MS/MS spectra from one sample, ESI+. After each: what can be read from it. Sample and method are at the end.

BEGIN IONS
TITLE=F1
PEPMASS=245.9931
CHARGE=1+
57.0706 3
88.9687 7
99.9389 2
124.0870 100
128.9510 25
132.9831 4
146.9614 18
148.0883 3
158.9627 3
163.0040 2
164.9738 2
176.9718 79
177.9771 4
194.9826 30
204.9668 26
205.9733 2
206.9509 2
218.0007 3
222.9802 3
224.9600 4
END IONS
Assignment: Reads as inorganic or metal-containing ion. Retention time: 293 s.

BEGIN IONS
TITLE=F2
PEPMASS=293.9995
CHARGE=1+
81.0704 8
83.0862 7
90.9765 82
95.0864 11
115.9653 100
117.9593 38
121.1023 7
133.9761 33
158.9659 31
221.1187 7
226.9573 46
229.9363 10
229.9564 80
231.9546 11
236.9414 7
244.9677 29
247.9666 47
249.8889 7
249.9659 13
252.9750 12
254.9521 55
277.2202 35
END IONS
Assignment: Unassigned. Retention time: 314 s.

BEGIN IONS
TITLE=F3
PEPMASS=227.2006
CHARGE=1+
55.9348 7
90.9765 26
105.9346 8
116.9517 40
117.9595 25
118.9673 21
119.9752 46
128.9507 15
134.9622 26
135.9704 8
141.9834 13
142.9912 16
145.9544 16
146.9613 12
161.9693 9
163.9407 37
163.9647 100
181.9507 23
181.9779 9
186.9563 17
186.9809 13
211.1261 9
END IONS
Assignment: C14H27O2+; most likely C14H26O2 as [M+H]+. No structure assigned. Some main peaks are unassigned, so the spectrum may be mixed. Retention time: 322 s.

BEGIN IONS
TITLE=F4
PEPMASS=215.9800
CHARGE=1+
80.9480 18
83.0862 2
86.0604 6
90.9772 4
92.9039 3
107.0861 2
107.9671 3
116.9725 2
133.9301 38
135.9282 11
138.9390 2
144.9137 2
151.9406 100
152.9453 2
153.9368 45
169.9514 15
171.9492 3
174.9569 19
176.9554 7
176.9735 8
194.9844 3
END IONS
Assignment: Reads as inorganic or metal-containing ion. Retention time: 323 s.

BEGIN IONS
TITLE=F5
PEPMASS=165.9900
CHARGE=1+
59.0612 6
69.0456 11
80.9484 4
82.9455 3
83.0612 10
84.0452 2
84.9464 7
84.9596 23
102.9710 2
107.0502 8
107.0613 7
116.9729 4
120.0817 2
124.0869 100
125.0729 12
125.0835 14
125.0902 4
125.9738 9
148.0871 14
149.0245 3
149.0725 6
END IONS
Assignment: Not annotated. Retention time: 335 s.

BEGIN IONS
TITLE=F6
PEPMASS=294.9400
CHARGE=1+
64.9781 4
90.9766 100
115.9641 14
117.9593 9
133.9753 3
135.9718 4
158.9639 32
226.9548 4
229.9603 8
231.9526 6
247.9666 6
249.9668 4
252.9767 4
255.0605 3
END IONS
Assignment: Reads as inorganic or metal-containing ion. Retention time: 346 s.

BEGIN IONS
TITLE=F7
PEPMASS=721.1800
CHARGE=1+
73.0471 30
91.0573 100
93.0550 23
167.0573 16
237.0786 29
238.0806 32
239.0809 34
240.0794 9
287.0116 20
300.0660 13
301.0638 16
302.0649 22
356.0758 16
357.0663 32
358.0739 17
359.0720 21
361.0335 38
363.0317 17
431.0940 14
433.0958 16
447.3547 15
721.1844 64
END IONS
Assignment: Not annotated. Retention time: 358 s.

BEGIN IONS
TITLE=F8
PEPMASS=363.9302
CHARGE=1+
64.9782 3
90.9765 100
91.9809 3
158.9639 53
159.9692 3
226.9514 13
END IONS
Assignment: Reads as inorganic or metal-containing ion. Retention time: 398 s.

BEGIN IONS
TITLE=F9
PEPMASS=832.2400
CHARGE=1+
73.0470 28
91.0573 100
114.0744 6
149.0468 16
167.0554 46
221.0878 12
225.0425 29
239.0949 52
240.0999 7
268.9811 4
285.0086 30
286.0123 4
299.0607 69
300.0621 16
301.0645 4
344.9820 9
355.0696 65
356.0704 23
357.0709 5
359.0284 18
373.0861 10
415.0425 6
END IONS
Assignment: Reads as siloxane background ion. Retention time: 434 s.

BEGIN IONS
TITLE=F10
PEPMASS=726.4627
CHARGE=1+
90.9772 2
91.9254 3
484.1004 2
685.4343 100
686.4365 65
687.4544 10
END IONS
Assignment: Tentative formulas, best first: C35H68NO14+ 0.49. Retention time: 437 s.

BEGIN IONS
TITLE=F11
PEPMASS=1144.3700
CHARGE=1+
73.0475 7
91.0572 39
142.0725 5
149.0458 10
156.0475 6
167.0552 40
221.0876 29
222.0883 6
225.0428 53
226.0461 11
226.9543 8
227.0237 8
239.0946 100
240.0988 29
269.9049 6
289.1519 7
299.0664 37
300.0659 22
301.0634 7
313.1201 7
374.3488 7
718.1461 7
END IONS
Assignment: Reads as siloxane background ion. Retention time: 446 s.

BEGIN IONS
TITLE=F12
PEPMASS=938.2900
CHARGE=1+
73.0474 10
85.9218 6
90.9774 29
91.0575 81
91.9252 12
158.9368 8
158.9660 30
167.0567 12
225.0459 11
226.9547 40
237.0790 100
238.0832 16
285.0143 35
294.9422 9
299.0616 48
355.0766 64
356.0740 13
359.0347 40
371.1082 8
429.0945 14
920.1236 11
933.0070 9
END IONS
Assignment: Reads as siloxane background ion. Retention time: 452 s.

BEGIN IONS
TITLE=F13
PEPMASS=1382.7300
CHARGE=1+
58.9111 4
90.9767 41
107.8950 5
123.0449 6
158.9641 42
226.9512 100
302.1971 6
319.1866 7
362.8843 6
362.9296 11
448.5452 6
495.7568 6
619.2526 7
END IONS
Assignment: Probably not a sample metabolite as such: salt cluster ion, C20O20F30Na11+. Retention time: 461 s.

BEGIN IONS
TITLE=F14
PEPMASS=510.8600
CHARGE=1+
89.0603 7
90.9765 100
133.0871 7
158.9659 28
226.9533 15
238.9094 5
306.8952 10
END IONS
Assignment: Reads as inorganic or metal-containing ion. Retention time: 462 s.

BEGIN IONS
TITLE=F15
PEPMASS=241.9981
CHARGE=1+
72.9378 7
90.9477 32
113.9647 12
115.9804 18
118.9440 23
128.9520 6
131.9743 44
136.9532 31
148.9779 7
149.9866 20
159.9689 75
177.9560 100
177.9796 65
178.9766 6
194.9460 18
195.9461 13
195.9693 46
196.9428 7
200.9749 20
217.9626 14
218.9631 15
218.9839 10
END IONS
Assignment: Reads as inorganic or metal-containing ion. Retention time: 479 s.

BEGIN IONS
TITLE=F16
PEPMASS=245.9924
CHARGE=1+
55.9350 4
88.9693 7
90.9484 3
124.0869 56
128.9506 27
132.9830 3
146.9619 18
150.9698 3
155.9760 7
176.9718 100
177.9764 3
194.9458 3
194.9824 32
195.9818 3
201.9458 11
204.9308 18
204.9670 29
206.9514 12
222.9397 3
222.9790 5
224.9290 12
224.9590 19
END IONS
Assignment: Reads as inorganic or metal-containing ion. Retention time: 481 s.

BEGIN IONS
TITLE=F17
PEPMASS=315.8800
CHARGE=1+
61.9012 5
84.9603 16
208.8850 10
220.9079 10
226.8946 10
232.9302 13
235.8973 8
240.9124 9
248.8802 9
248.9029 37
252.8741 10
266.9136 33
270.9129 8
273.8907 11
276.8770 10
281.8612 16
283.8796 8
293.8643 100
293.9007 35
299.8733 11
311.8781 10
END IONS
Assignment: Reads as inorganic or metal-containing ion. Retention time: 487 s.

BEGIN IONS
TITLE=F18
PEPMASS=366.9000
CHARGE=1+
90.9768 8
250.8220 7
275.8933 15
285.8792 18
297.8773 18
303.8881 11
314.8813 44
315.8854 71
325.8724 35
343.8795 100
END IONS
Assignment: Reads as inorganic or metal-containing ion. Retention time: 500 s.

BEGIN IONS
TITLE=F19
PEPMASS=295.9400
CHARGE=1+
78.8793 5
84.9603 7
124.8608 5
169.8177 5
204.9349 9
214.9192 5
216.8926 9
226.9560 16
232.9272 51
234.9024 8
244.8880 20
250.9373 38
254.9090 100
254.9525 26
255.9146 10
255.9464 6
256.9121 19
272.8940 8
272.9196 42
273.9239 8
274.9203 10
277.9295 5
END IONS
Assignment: Reads as inorganic or metal-containing ion. Retention time: 515 s.

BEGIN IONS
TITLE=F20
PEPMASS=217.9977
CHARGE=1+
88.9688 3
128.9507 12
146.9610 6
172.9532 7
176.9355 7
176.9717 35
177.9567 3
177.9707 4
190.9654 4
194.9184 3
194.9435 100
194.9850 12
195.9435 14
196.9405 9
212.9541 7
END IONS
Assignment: Reads as inorganic or metal-containing ion. Retention time: 522 s.

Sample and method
Mass spectrometer: Q Exactive
Study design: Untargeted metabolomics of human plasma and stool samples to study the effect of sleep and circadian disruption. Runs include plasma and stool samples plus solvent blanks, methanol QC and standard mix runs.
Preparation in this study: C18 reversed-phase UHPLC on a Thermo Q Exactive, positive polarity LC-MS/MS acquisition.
Method: C18 RP-UHPLC, positive mode, Q Exactive
Run type: pooled QC
Dataset: ONR HumanStudy
Tags: Sleep
MassIVE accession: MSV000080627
